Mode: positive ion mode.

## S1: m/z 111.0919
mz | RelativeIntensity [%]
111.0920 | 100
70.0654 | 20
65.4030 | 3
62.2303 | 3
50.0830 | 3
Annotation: The ion is C6H11N2+. This scan alone may not settle the call. Retention 4.1 min. Collision energy 30.
Annotated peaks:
- 111.0920 = C6H11N2+ (precursor)
- 70.0654 = C4H8N+ (C2H3N lost)

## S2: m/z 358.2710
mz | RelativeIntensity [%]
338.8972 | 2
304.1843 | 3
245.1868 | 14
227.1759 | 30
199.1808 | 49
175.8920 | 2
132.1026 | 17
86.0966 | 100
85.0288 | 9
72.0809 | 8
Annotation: Likely formula C18H35N3O4 ([M+H]+, ion C18H36N3O4+). Retention 4.1 min. Collision energy 30.
Possible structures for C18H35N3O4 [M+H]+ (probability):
- Leu-leu-leu, CC(C)CC(N)C(=O)NC(CC(C)C)C(=O)NC(CC(C)C)C(=O)O 0.15
- Ile-Ile-Ile, CCC(C)C(N)C(=O)NC(C(=O)NC(C(=O)O)C(C)CC)C(C)CC 0.04
- other 0.81
Annotated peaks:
- 245.1868 = C12H25N2O3+
- 227.1759 = C12H23N2O2+
- 199.1808 = C11H23N2O+
- 132.1026 = C6H14NO2+
- 86.0966 = C5H12N+
- 85.0288 = C4H5O2+
- 72.0809 = C4H10N+

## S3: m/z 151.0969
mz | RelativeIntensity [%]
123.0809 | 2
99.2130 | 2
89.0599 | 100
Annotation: [M+H]+ of C6H14O4, probably Triethylene glycol, OCCOCCOCCO. Class: Organooxygen compounds. This scan alone may not settle the call. Retention 4.1 min. Collision energy 30.
Possible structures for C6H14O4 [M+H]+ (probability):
- Triethylene glycol, OCCOCCOCCO 0.74
- other 0.26
Annotated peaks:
- 89.0599 = C4H9O2+ (piece *CCOCCO)

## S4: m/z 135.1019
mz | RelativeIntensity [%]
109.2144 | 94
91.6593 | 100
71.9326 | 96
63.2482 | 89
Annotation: The ion is C6H15O3+. This scan alone may not settle the call. Some main peaks are unassigned, so the spectrum may be mixed. Retention 4.1 min. Collision energy 30.

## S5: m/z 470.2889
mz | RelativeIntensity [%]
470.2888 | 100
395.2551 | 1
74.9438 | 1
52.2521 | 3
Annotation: The ion is C26H41NNaO5+. This scan alone may not settle the call. Retention 4.1 min. Collision energy 30.

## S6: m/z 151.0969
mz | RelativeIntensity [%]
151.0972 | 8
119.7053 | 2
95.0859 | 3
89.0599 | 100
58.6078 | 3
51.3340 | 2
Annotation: [M+H]+ of C6H14O4; best candidate, uncertain: Triethylene glycol, OCCOCCOCCO. Class: Organooxygen compounds. Retention 4.2 min. Collision energy 30.
Possible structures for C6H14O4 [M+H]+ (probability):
- Triethylene glycol, OCCOCCOCCO 0.52
- other 0.48
Annotated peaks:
- 151.0972 = C6H15O4+ (precursor)
- 89.0599 = C4H9O2+ (C2H6O2 lost)

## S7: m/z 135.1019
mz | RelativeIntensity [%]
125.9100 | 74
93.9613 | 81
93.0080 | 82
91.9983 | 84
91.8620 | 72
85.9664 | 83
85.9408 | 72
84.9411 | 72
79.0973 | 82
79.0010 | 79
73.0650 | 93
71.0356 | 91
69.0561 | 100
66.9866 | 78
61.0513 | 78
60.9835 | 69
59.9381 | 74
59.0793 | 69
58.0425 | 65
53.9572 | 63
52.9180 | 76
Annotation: Best ion formula, uncertain: C6H15O3+. This scan alone may not settle the call. Some main peaks are unassigned, so the spectrum may be mixed. Retention 4.2 min. Collision energy 30.

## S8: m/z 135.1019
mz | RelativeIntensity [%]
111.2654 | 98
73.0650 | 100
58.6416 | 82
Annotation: The ion is C6H15O3+. This scan alone may not settle the call. Some main peaks are unassigned, so the spectrum may be mixed. Retention 4.2 min. Collision energy 30.

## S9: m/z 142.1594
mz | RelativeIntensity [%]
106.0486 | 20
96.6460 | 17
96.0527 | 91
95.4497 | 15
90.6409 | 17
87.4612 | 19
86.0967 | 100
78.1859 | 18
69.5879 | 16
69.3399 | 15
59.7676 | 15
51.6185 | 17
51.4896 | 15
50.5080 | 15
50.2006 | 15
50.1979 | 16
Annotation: The ion is C9H20N+. Some main peaks are unassigned, so the spectrum may be mixed. Retention 4.2 min. Collision energy 30.

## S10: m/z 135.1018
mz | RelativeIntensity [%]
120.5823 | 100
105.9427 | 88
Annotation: The ion is C6H15O3+. This scan alone may not settle the call. Some main peaks are unassigned, so the spectrum may be mixed. Retention 4.3 min. Collision energy 30.

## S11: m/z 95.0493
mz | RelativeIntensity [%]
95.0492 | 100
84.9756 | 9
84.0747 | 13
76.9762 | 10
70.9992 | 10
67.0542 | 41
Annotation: Best ion formula, uncertain: C6H7O+. Retention 4.3 min. Collision energy 30.

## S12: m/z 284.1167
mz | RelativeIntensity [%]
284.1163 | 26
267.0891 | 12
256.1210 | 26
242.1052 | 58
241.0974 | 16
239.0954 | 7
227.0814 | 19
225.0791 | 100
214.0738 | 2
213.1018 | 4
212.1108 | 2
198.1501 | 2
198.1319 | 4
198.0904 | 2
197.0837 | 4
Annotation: Likely formula C14H13N5O2 ([M+H]+, ion C14H14N5O2+). Retention 4.3 min. Collision energy 30.

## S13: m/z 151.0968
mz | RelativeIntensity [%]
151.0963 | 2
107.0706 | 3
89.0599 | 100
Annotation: Tentatively Triethylene glycol, OCCOCCOCCO or a related isomer (C6H14O4, [M+H]+). Retention 4.3 min. Collision energy 30.
Possible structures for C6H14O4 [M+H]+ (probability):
- Triethylene glycol, OCCOCCOCCO 0.46
- other 0.54
Annotated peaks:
- 151.0963 = C6H15O4+ (precursor)
- 89.0599 = C4H9O2+ (C2H6O2 lost)

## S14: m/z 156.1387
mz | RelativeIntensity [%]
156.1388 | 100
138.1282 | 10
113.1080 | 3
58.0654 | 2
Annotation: Likely formula C9H17NO ([M+H]+, ion C9H18NO+). Retention 4.3 min. Collision energy 30.
Possible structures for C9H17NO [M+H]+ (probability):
- (1,4,5-trimethylpiperidin-3-ylidene)methanol, CC1CN(C)CC(=CO)C1C 0.11
- 1-methyl-2,3,3a,4,5,6,7,7a-octahydroindol-6-ol, CN1CCC2CCC(O)CC21 0.04
- 2,3,4,6,7,8,9,9a-octahydro-1H-quinolizin-1-ol, OC1CCCN2CCCCC12 0.04
- other 0.81
Annotated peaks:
- 156.1388 = C9H18NO+ (precursor)
- 138.1282 = C9H16N+ (H2O lost)
- 58.0654 = C3H8N+ (C6H10O lost)

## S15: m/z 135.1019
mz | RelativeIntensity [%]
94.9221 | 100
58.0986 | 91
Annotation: Best ion formula, uncertain: C6H15O3+. This scan alone may not settle the call. Some main peaks are unassigned, so the spectrum may be mixed. Retention 4.3 min. Collision energy 30.

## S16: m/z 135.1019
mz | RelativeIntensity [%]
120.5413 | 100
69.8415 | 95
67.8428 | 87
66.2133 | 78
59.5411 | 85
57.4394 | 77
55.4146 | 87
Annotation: The ion is C6H15O3+. This scan alone may not settle the call. Some main peaks are unassigned, so the spectrum may be mixed. Retention 4.4 min. Collision energy 30.

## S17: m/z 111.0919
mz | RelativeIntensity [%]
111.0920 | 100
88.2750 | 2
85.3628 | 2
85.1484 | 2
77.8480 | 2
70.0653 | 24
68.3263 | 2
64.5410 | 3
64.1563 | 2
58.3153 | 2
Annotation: The ion is C6H11N2+. This scan alone may not settle the call. Retention 4.4 min. Collision energy 30.
Annotated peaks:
- 111.0920 = C6H11N2+ (precursor)
- 70.0653 = C4H8N+ (C2H3N lost)

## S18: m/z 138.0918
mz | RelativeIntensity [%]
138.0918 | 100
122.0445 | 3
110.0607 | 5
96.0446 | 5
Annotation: Likely formula C8H11NO ([M+H]+, ion C8H12NO+). Retention 4.4 min. Collision energy 30.
Possible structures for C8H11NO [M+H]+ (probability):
- p-phenetidine, CCOc1ccc(N)cc1 0.23
- o-phenetidine, CCOc1ccccc1N 0.03
- other 0.74
Annotated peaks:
- 138.0918 = C8H12NO+ (precursor)
- 110.0607 = C6H8NO+ (C2H4 lost)
- 96.0446 = C5H6NO+ (C3H6 lost)

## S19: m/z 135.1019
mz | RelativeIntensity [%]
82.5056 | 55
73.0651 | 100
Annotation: Likely formula C6H14O3 ([M+H]+, ion C6H15O3+). This scan alone may not settle the call. Retention 4.4 min. Collision energy 30.
Possible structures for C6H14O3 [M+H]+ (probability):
- 2-(2-Ethoxyethoxy)ethanol, CCOCCOCCO 0.31
- other 0.69
Annotated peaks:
- 73.0651 = C4H9O+ (C2H6O2 lost)

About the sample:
Sample origin: Homo sapiens
Instrument: Thermo Q Exactive Plus Orbitrap
Study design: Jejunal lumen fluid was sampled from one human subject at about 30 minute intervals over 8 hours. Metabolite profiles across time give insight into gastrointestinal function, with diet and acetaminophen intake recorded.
Run details: material: jejunum lumen supernatant; method: HILIC, positive mode; time: time point 18; factor: Time point 18
Data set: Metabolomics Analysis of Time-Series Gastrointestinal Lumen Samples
